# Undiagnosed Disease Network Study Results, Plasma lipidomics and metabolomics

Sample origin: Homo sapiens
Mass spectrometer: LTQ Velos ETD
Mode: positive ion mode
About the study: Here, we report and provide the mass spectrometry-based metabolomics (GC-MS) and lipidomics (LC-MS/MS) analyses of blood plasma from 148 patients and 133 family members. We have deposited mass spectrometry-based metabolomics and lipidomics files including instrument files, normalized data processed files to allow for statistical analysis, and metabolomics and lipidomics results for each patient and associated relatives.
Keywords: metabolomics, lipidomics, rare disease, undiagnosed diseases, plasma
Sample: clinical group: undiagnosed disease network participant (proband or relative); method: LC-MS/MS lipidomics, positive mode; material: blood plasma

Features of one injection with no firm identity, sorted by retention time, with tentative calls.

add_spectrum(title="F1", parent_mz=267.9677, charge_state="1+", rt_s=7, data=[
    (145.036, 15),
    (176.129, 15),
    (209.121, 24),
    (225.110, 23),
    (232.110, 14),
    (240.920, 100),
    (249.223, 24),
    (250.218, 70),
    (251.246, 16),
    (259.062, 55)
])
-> Likely inorganic or metal-containing ion. A better scan would help confirm this.

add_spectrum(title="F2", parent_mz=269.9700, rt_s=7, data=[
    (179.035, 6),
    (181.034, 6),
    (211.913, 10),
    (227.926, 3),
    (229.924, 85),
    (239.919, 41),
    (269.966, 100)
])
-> Likely inorganic or metal-containing ion.

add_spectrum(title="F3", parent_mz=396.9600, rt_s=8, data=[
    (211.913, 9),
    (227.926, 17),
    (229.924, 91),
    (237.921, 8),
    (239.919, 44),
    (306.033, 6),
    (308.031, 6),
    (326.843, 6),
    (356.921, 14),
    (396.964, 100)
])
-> Likely inorganic or metal-containing ion.
